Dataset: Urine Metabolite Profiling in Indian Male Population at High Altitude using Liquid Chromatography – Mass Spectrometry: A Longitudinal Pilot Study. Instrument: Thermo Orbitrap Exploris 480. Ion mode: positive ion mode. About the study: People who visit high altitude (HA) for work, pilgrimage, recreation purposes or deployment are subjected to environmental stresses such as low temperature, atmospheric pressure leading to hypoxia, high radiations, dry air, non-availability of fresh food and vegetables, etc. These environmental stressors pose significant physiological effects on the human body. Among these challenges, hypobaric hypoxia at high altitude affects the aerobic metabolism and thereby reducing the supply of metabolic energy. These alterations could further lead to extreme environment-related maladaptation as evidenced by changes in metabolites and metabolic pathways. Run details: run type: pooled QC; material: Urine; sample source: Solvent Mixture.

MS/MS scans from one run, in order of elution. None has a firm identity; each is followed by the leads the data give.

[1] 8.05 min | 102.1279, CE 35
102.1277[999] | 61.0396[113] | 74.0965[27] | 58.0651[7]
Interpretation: Composition C6H16N+; not identified further.

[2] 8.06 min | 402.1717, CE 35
402.1713[999] precursor | 239.1411[356] C15H20NaO+ (C5H9NO3S lost) | 186.0196[354] | 356.2801[327] | 384.3475[260] | 174.0762[210] C7H12NO4+ | 73.0285[193] C3H5O2+ | 314.1554[174] C17H25NNaOS+ (C3H4O3 lost) |
273.1292[158] C15H22NaOS+ (C5H7NO3 lost) | 360.1624[150] C20H26NO3S+ (H3NaO lost) | 152.0320[116] C5H7NNaO3+ | 356.3516[109] | 310.2742[94] | 119.0856[94] C9H11+ | 385.3503[89] | 97.1013[89] C7H13+ |
69.0699[84] C5H9+ | 357.2829[78] | 356.3149[76] | 83.0855[73] C6H11+ | 240.1446[71] | 338.3425[53] | 274.1317[46] | 57.0698[45] C4H9+ |
95.0852[43] C7H11+ | 81.0699[42] C6H9+ | 107.0858[37] C8H11+ | 116.0707[37] C5H10NO2+
Interpretation: Tentative composition C20H29NNaO4S+. Another ion of the same compound would help confirm this. Confidence 0.72.

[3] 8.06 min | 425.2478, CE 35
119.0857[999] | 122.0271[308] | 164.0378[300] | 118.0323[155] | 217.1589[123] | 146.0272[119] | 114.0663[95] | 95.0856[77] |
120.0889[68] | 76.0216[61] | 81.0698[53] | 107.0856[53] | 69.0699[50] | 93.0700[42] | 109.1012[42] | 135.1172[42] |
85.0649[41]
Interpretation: Formula candidates: C22H37N2O4S+ 0.59. Top candidate: [M+H]+ of C22H36N2O4S. Under C22H37N2O4S+: main product ions: 217.1589 C15H21O+, 164.0378 C5H10NO3S+, 146.0272 C5H8NO2S+, 135.1172 C10H15+, 122.0271 C3H8NO2S+, 119.0857 C9H11+, 118.0323 C4H8NOS+, 109.1012 C8H13+, 107.0856 C8H11+, 95.0856 C7H11+, 93.0700 C7H9+, 85.0649 C5H9O+, 81.0698 C6H9+, 76.0216 C2H6NS+, 69.0699 C5H9+. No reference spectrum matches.

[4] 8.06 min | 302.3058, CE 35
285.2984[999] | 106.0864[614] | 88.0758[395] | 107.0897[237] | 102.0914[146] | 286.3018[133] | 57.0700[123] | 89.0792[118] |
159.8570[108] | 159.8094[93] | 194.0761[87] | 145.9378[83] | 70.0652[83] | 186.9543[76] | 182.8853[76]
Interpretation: Composition C18H40NO2+; not identified further. Much of the strong signal is not assigned to this ion.

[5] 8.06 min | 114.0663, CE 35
114.0662[999] precursor | 44.0495[112] C2H6N+ (C2H2N2O lost) | 86.0714[58] C3H8N3+ (CO lost) | 70.0652[7]
Interpretation: Ion C4H8N3O+, likely [M+H]+ of C4H7N3O; structure open. Confidence 0.82.
Structure candidates for C4H7N3O [M+H]+, most likely first: Creatinine, CN1CC(=O)NC1=N 0.30; none of these 0.70

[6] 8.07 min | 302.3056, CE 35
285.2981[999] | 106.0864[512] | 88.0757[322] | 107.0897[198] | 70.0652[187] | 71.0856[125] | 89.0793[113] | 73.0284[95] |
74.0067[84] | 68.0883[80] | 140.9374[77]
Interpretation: Composition C18H40NO2+; not identified further. Much of the strong signal is not assigned to this ion.

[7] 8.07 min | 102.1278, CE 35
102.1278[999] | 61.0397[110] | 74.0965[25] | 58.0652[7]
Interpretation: Composition C6H16N+; not identified further.

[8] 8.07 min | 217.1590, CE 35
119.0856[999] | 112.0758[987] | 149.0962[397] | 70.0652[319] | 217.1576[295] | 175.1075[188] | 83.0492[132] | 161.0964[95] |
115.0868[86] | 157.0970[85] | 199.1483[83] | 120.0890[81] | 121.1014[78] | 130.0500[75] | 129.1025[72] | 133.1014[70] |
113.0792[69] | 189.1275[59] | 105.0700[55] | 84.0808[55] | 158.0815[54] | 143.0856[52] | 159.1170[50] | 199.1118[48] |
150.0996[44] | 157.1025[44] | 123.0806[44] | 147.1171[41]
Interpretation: Mass differences fit C5H8 to 149.0962. By mass alone: 159.1170 C12H15+, 149.0962 C10H13O+, 143.0856 C11H11+, 133.1014 C10H13+, 121.1014 C9H13+, 119.0856 C9H11+, 105.0700 C8H9+, 83.0492 C5H7O+. No formula scored well. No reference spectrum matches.

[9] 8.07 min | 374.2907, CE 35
374.2906[999] precursor | 284.2587[911] C17H34NO2+ (C3H6O3 lost) | 328.2849[537] C19H38NO3+ (CH2O2 lost) | 73.0284[235] C3H5O2+ | 356.3525[175] | 285.2621[163] | 212.2374[139] C14H30N+ (C6H10O5 lost) | 302.2693[112] C17H36NO3+ (C3H4O2 lost) |
329.2883[108] | 116.0708[54] C5H10NO2+ | 357.3570[45] | 160.0972[41] C7H14NO3+ | 302.1863[39] | 57.0699[36] C4H9+
Interpretation: Tentative composition C20H40NO5+. Confidence 0.74.

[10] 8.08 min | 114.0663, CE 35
114.0662[999] precursor | 44.0495[117] C2H6N+ (C2H2N2O lost) | 86.0713[57] C3H8N3+ (CO lost) | 70.0652[6]
Interpretation: Ion C4H8N3O+, likely [M+H]+ of C4H7N3O; structure open. Confidence 0.82.
Structure candidates for C4H7N3O [M+H]+, most likely first: Creatinine, CN1CC(=O)NC1=N 0.30; none of these 0.70

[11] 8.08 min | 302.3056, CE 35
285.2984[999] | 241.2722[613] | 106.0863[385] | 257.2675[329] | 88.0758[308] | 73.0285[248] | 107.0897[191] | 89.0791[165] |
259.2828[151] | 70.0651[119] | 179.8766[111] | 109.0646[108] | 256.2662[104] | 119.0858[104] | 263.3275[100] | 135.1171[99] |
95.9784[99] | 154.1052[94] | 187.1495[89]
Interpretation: Composition C18H40NO2+; not identified further. Much of the strong signal is not assigned to this ion.

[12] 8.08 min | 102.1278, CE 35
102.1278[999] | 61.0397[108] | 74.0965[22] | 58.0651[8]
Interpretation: Composition C6H16N+; not identified further.

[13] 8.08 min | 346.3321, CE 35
346.3320[999] precursor | 284.2951[399] C18H38NO+ (C2H6O2 lost) | 285.2982[83] | 73.0285[72] C3H5O2+ | 328.3210[31] C20H42NO2+ (H2O lost) | 88.0758[22] C4H10NO+ | 102.0915[16] C5H12NO+
Interpretation: [M+H]+ of C20H43NO3; probably 2-[2-(2-hydroxyethoxy)ethyl-tetradecylamino]ethanol, CCCCCCCCCCCCCCN(CCO)CCOCCO or a near isomer. Confidence 0.72.
Structure candidates for C20H43NO3 [M+H]+, most likely first: 2-[2-(2-hydroxyethoxy)ethyl-tetradecylamino]ethanol, CCCCCCCCCCCCCCN(CCO)CCOCCO 0.72; none of these 0.28

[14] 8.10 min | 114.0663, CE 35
114.0663[999] precursor | 44.0495[128] C2H6N+ (C2H2N2O lost) | 86.0714[66] C3H8N3+ (CO lost) | 70.0652[6]
Interpretation: Ion C4H8N3O+, likely [M+H]+ of C4H7N3O; structure open. Confidence 0.87.
Structure candidates for C4H7N3O [M+H]+, most likely first: Creatinine, CN1CC(=O)NC1=N 0.30; none of these 0.70

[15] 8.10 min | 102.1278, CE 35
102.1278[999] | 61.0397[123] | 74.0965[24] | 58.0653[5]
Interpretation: Composition C6H16N+; not identified further.

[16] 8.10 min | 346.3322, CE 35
346.3321[999] precursor | 284.2952[421] C18H38NO+ (C2H6O2 lost) | 73.0285[244] C3H5O2+ | 285.2988[79] | 328.3218[32] C20H42NO2+ (H2O lost) | 88.0758[28] C4H10NO+ | 256.2639[23] C16H34NO+ (C4H10O2 lost) | 132.0656[17]
Interpretation: Tentatively 2-[2-(2-hydroxyethoxy)ethyl-tetradecylamino]ethanol, CCCCCCCCCCCCCCN(CCO)CCOCCO or a related isomer (C20H43NO3, [M+H]+). Confidence 0.70.
Structure candidates for C20H43NO3 [M+H]+, most likely first: 2-[2-(2-hydroxyethoxy)ethyl-tetradecylamino]ethanol, CCCCCCCCCCCCCCN(CCO)CCOCCO 0.70; none of these 0.30

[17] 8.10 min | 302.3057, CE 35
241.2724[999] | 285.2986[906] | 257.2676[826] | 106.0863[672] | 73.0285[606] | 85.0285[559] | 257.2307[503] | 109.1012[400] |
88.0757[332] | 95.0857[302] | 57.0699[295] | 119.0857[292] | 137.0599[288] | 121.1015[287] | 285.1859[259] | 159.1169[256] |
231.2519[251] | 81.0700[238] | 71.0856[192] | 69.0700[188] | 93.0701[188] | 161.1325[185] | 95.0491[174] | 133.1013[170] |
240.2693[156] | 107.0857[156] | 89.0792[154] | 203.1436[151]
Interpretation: Tentative composition C18H40NO2+.

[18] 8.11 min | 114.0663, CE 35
114.0662[999] precursor | 44.0495[111] C2H6N+ (C2H2N2O lost) | 86.0713[59] C3H8N3+ (CO lost) | 70.0652[7]
Interpretation: Ion C4H8N3O+, likely [M+H]+ of C4H7N3O; structure open. Confidence 0.78.
Structure candidates for C4H7N3O [M+H]+, most likely first: Creatinine, CN1CC(=O)NC1=N 0.30; none of these 0.70

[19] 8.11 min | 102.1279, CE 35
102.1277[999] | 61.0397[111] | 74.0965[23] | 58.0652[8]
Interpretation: Composition C6H16N+; not identified further.
